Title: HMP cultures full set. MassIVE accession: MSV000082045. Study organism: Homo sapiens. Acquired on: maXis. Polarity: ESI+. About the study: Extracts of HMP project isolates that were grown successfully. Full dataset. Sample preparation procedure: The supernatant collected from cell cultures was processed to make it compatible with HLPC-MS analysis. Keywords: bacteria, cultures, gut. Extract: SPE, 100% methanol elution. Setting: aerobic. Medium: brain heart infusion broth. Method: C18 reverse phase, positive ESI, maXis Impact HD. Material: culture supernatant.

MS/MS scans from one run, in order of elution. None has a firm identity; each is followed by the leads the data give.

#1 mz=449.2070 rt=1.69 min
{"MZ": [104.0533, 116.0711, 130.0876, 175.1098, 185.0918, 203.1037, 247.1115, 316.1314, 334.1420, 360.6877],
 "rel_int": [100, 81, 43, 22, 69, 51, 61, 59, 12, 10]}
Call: Tentatively CSCCC(NC(=O)C(NC(=O)C(N)C(C)O)C(C)O)C(=O)N1CCCC1C(=O)O or a related isomer (C18H32N4O7S, [M+H]+). Likely class: Carboxylic acids and derivatives.
Structure candidates for C18H32N4O7S [M+H]+, most likely first: CSCCC(NC(=O)C(NC(=O)C(N)C(C)O)C(C)O)C(=O)N1CCCC1C(=O)O: 0.53 | something else: 0.47
Peak assignments: 104.0533: C4H10NS+ | 116.0711: C5H10NO2+ | 175.1098: C10H13N3+• | 185.0918: C8H13N2O3+ | 203.1037: C11H13N3O+• | 247.1115: C10H19N2O3S+ | 316.1314: C13H22N3O4S+ | 334.1420: C13H24N3O5S+

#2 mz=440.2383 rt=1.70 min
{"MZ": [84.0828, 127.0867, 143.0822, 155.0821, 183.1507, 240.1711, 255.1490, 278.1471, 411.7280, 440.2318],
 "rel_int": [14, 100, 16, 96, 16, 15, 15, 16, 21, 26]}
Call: No confident match or formula.

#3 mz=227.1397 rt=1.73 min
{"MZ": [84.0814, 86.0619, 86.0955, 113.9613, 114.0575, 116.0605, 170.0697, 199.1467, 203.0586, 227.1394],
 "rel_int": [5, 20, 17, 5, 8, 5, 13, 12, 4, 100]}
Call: C11H19N2O3+; most likely C11H18N2O3 as [M+H]+. No structure assigned.

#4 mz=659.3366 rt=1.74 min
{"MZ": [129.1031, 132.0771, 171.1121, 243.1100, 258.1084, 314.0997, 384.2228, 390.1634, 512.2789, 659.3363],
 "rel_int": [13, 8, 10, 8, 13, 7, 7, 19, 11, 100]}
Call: C27H47N8O11+; most likely C27H46N8O11 as [M+H]+. No structure assigned. Likely class: Polypeptides. This scan alone may not settle the call.
Peak assignments: 132.0771: C4H10N3O2+ | 171.1121: C8H15N2O2+ | 659.3363: C27H47N8O11+ precursor

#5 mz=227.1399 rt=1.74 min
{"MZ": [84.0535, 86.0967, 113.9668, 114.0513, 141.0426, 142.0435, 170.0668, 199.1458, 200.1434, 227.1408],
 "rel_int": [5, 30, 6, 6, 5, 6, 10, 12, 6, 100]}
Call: Losses from the precursor: CO to 199.1458. Small ions: 86.0967 C5H12N+.

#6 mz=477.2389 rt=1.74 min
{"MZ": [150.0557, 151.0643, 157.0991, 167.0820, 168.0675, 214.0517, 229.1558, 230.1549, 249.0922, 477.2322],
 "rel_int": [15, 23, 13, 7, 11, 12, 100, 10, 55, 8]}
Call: C20H37N4O7S+; most likely C20H36N4O7S as [M+H]+. No structure assigned.
Structure candidates for C20H36N4O7S [M+H]+, most likely first: CCC(C)C(NC(=O)C1CCCN1C(=O)C(CCS(C)=O)NC(=O)C(N)C(C)O)C(=O)O (in silico): 0.08 | CC(C)CC(NC(=O)C1CCCN1C(=O)C(CCS(C)=O)NC(=O)C(N)C(C)O)C(=O)O (in silico): 0.03 | something else: 0.89
Peak assignments: 150.0557: C8H8NO2+ | 167.0820: C8H11N2O2+ | 214.0517: C9H12NO3S+ | 477.2322: C20H37N4O7S+ precursor

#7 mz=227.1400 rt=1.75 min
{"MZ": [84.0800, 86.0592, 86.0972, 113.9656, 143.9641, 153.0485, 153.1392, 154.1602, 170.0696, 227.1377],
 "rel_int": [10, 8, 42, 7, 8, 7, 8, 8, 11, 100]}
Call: The ion is C11H19N2O3+. This scan alone may not settle the call.

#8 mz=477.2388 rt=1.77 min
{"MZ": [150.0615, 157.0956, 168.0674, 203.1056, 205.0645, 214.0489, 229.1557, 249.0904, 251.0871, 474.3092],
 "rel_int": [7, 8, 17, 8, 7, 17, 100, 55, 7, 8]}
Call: C20H37N4O7S+; most likely C20H36N4O7S as [M+H]+. No structure assigned. Likely class: Polypeptides. This scan alone may not settle the call.
Structure candidates for C20H36N4O7S [M+H]+, most likely first: CCC(C)C(NC(=O)C1CCCN1C(=O)C(CCS(C)=O)NC(=O)C(N)C(C)O)C(=O)O (in silico): 0.07 | CC(C)CC(NC(=O)C1CCCN1C(=O)C(CCS(C)=O)NC(=O)C(N)C(C)O)C(=O)O (in silico): 0.03 | something else: 0.90
Peak assignments: 157.0956: C7H13N2O2+ | 203.1056: C13H15O2+ | 229.1557: C11H21N2O3+

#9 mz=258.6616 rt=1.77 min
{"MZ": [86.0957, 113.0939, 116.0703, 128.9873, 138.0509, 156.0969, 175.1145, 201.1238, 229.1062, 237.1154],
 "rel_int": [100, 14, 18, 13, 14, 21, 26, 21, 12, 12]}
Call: Not annotated.

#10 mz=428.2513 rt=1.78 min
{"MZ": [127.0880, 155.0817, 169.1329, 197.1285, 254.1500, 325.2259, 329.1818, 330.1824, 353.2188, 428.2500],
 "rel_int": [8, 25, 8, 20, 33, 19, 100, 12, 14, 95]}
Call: [M+H]+ of C19H33N5O6; probably CC(C)C(N)C(=O)N1CCCC1C(=O)NCC(=O)NC(C(=O)NCC(=O)O)C(C)C or a near isomer.
Structure candidates for C19H33N5O6 [M+H]+, most likely first: CC(C)C(N)C(=O)N1CCCC1C(=O)NCC(=O)NC(C(=O)NCC(=O)O)C(C)C: 0.74 | something else: 0.26
Peak assignments: 155.0817: C7H11N2O2+ | 169.1329: C9H17N2O+ | 197.1285: C10H17N2O2+ | 254.1500: C12H20N3O3+ | 329.1818: C14H25N4O5+ (loss of C5H9NO) | 353.2188: C17H29N4O4+ (loss of C2H5NO2) | 428.2500: C19H34N5O6+ precursor

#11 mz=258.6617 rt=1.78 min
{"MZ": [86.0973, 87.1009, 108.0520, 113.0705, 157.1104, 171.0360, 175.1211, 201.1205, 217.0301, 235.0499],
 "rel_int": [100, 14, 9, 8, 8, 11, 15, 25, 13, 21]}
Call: No confident match or formula.

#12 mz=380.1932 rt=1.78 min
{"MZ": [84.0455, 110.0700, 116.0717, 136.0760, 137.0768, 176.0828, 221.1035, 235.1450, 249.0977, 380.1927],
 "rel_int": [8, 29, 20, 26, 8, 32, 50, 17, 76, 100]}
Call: C17H26N5O5+; most likely C17H25N5O5 as [M+H]+. No structure assigned.
Peak assignments: 110.0700: C5H8N3+ | 136.0760: C8H10NO+ | 176.0828: C11H12O2+• | 221.1035: C10H13N4O2+ | 235.1450: C13H19N2O2+ | 249.0977: C11H13N4O3+ | 380.1927: C17H26N5O5+ precursor

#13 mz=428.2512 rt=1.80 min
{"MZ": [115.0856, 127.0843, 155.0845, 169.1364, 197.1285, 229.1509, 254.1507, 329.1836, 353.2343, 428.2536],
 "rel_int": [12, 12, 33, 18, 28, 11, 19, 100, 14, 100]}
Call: Small ions: 115.0856 C5H11N2O+.

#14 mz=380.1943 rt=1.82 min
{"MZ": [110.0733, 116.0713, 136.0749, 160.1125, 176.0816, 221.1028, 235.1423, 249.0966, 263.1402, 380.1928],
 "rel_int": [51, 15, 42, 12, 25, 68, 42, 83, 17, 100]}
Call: C17H26N5O5+; most likely C17H25N5O5 as [M+H]+. No structure assigned.
Peak assignments: 116.0713: C5H10NO2+ | 136.0749: C8H10NO+ | 160.1125: C11H14N+ | 176.0816: C9H10N3O+ | 221.1028: C10H13N4O2+ | 249.0966: C11H13N4O3+ | 263.1402: C14H19N2O3+ | 380.1928: C17H26N5O5+ precursor

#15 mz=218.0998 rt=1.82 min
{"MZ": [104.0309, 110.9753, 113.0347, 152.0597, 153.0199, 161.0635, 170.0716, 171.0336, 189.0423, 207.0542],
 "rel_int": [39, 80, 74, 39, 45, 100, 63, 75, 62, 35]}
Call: Unknown.

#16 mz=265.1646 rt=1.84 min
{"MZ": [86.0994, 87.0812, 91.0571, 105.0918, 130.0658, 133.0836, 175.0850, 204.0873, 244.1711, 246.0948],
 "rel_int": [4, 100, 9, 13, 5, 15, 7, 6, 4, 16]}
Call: Best ion formula, uncertain: C12H25O6+. This scan alone may not settle the call.
Structure candidates for C12H24O6 [M+H]+, most likely first: 18-Crown-6, C1COCCOCCOCCOCCOCCO1: 0.17 | 2-ethoxy-2-(4-methoxybutoxy)-2-propoxyacetic acid, CCCOC(OCC)(OCCCCOC)C(=O)O: 0.03 | something else: 0.80
Peak assignments: 87.0812: C5H11O+ | 105.0918: C5H13O2+

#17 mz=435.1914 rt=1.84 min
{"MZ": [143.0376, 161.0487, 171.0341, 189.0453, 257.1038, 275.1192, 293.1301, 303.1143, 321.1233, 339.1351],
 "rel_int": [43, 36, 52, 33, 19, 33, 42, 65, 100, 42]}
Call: Unknown.

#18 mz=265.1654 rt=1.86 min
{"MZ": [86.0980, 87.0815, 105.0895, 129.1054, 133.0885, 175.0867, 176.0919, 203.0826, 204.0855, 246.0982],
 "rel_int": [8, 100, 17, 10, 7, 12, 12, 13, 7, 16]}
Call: Best ion formula, uncertain: C12H25O6+. This scan alone may not settle the call.

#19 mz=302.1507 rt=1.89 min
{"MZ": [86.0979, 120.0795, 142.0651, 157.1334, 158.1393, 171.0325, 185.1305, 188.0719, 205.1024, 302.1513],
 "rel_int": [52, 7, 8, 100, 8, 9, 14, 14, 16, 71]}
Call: The ion is C16H20N3O3+. This scan alone may not settle the call.

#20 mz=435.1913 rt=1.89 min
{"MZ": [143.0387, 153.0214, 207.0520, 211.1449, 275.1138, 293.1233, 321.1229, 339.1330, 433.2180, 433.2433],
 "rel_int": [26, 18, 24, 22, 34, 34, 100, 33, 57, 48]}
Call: No annotation.

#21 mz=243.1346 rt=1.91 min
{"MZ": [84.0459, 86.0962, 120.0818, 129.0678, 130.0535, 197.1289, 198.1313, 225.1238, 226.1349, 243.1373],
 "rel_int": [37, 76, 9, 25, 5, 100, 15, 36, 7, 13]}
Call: C11H19N2O4+; most likely C11H18N2O4 as [M+H]+. No structure assigned. Likely class: Carboxylic acids and derivatives. This scan alone may not settle the call.
Structure candidates for C11H18N2O4 [M+H]+, most likely first: CC(C)CC1NC(=O)C(CCC(=O)O)NC1=O: 0.34 | Pyroglutamylleucine, CC(C)CC(NC(=O)C1CCC(=O)N1)C(=O)O: 0.06 | 3-(5-butan-2-yl-3,6-dioxopiperazin-2-yl)propanoic acid, CCC(C)C1NC(=O)C(CCC(=O)O)NC1=O: 0.05 | something else: 0.55
Peak assignments: 86.0962: C5H12N+ | 197.1289: C10H17N2O2+ (loss of CH2O2) | 225.1238: C11H17N2O3+ (loss of H2O)

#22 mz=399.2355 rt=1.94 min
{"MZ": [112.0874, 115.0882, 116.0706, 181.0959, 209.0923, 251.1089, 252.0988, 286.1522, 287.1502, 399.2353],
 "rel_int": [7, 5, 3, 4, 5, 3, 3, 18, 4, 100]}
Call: C17H31N6O5+; most likely C17H30N6O5 as [M+H]+. No structure assigned.
Peak assignments: 112.0874: C5H10N3+ | 116.0706: C5H10NO2+ | 181.0959: C9H13N2O2+ | 209.0923: C10H13N2O3+ | 251.1089: C6H15N6O5+ | 287.1502: C15H19N4O2+ | 399.2353: C17H31N6O5+ precursor

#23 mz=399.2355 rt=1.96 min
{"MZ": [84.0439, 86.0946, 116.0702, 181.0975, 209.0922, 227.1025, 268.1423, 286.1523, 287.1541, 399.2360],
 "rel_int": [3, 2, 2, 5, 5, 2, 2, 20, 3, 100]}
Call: C17H31N6O5+; most likely C17H30N6O5 as [M+H]+. No structure assigned.
Peak assignments: 84.0439: C4H6NO+ | 116.0702: C5H10NO2+ | 181.0975: C9H13N2O2+ | 209.0922: C10H13N2O3+ | 227.1025: C10H15N2O4+ | 399.2360: C17H31N6O5+ precursor

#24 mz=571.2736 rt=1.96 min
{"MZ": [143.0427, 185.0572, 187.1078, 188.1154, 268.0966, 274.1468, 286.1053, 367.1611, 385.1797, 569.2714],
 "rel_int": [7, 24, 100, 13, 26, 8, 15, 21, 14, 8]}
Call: C24H39N6O10+; most likely C24H38N6O10 as [M+H]+. No structure assigned. This scan alone may not settle the call.
Peak assignments: 185.0572: C8H5N6+ | 187.1078: C8H15N2O3+ | 268.0966: C16H14NO3+ | 286.1053: C16H16NO4+

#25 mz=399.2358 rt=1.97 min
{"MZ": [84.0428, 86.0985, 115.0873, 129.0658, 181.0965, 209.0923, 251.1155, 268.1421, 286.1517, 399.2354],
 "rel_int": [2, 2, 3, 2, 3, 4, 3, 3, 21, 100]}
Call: C17H31N6O5+; most likely C17H30N6O5 as [M+H]+. No structure assigned.
Peak assignments: 115.0873: C5H11N2O+ | 129.0658: C5H9N2O2+ | 181.0965: C9H13N2O2+ | 209.0923: C10H13N2O3+ | 399.2354: C17H31N6O5+ precursor

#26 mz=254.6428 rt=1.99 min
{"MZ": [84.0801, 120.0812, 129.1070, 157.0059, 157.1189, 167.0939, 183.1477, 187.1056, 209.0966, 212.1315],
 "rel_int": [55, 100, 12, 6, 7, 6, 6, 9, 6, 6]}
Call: Unknown.

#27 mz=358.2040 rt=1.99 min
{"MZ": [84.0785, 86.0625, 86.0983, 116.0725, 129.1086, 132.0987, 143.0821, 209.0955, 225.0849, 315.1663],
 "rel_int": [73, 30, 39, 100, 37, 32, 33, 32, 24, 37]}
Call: Unknown.

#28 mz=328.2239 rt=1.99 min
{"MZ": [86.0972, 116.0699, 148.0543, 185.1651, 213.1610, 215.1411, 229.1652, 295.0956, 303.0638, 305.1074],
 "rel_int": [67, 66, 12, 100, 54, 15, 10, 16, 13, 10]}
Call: C16H30N3O4+; most likely C16H29N3O4 as [M+H]+. No structure assigned.
Structure candidates for C16H29N3O4 [M+H]+, most likely first: Leu-Val-Pro, CC(C)CC(N)C(=O)NC(C(=O)N1CCCC1C(=O)O)C(C)C: 0.14 | Ile-Val-Pro, CCC(C)C(N)C(=O)NC(C(=O)N1CCCC1C(=O)O)C(C)C: 0.13 | Val-Leu-Pro, CC(C)CC(NC(=O)C(N)C(C)C)C(=O)N1CCCC1C(=O)O: 0.13 | Val-Ile-Pro, CCC(C)C(NC(=O)C(N)C(C)C)C(=O)N1CCCC1C(=O)O: 0.09 | something else: 0.51
Peak assignments: 86.0972: C5H12N+ | 116.0699: C5H10NO2+ | 185.1651: C10H21N2O+

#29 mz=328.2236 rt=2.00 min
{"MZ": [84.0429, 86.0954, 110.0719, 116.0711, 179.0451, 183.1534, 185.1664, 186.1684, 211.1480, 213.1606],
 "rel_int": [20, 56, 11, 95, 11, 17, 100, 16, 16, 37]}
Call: C16H30N3O4+; most likely C16H29N3O4 as [M+H]+. No structure assigned. This scan alone may not settle the call.
Structure candidates for C16H29N3O4 [M+H]+, most likely first: Ile-Val-Pro, CCC(C)C(N)C(=O)NC(C(=O)N1CCCC1C(=O)O)C(C)C: 0.15 | Leu-Val-Pro, CC(C)CC(N)C(=O)NC(C(=O)N1CCCC1C(=O)O)C(C)C: 0.15 | Val-Leu-Pro, CC(C)CC(NC(=O)C(N)C(C)C)C(=O)N1CCCC1C(=O)O: 0.09 | Val-Ile-Pro, CCC(C)C(NC(=O)C(N)C(C)C)C(=O)N1CCCC1C(=O)O: 0.08 | something else: 0.53
Peak assignments: 84.0429: C4H6NO+ | 86.0954: C5H12N+ | 110.0719: C5H8N3+ | 116.0711: C5H10NO2+ | 179.0451: C8H7N2O3+ | 213.1606: C11H21N2O2+

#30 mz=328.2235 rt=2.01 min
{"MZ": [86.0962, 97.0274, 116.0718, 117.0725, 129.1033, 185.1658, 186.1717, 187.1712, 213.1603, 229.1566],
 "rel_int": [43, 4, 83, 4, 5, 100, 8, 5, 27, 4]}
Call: The ion is C16H30N3O4+. This scan alone may not settle the call.
